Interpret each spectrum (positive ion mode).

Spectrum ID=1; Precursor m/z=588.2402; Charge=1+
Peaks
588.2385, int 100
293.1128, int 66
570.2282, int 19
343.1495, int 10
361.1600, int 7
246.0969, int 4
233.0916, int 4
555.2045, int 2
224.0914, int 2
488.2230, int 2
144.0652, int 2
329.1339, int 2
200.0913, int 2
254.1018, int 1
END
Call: Mass differences fit H2O to 570.2282. Ranked ion formulas (unconfirmed): C25H38N3O13+ (score 0.34, explains 100%). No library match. Retention time: 98 s.

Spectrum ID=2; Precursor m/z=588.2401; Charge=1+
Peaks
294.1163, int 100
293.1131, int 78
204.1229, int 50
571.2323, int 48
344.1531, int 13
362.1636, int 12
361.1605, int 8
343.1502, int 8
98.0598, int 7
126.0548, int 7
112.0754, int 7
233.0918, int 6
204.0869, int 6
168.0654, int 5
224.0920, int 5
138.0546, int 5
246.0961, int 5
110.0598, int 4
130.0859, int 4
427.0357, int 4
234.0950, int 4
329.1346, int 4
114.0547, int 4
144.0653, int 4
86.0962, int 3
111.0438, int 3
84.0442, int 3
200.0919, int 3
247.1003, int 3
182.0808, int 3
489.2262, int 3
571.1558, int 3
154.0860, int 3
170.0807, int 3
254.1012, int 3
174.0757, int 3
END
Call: Fragments with one fitting formula: 168.0654 C8H10NO3+, 126.0548 C6H8NO2+, 112.0754 C6H10NO+, 98.0598 C5H8NO+. No confident formula. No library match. Retention time: 101 s.

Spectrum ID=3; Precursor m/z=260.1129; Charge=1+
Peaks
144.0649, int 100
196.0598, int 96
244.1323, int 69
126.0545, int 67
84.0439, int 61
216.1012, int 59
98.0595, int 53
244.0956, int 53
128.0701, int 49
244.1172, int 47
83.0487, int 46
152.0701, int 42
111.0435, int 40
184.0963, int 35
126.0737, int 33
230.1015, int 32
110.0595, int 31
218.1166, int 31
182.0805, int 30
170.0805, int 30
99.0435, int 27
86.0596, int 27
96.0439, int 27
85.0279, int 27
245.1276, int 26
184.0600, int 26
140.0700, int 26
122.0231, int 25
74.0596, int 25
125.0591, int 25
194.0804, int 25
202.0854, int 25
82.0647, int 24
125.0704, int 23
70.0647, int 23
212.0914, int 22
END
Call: Best ion formula, uncertain: C11H18NO6+. Retention time: 95 s.
Peaks: 230.1015: C10H16NO5+ loss of CH2O; 212.0914: C10H14NO4+ loss of CH4O2; 196.0598: C9H10NO4+ loss of C2H8O2; 194.0804: C10H12NO3+ loss of CH6O3; 184.0963: C9H14NO3+ loss of C2H4O3; 184.0600: C8H10NO4+ loss of C3H8O2; 182.0805: C9H12NO3+ loss of C2H6O3; 170.0805: C8H12NO3+ loss of C3H6O3; 152.0701: C8H10NO2+; 144.0649: C6H10NO3+; 140.0700: C7H10NO2+; 128.0701: C6H10NO2+; 126.0545: C6H8NO2+; 125.0591: C7H9O2+; 122.0231: C6H4NO2+; 111.0435: C6H7O2+; 110.0595: C6H8NO+; 99.0435: C5H7O2+; 98.0595: C5H8NO+; 96.0439: C5H6NO+; 86.0596: C4H8NO+; 85.0279: C4H5O2+; 84.0439: C4H6NO+; 83.0487: C5H7O+; 82.0647: C5H8N+; 74.0596: C3H8NO+; 70.0647: C4H8N+

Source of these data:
Instrument: Orbitrap Fusion Lumos
This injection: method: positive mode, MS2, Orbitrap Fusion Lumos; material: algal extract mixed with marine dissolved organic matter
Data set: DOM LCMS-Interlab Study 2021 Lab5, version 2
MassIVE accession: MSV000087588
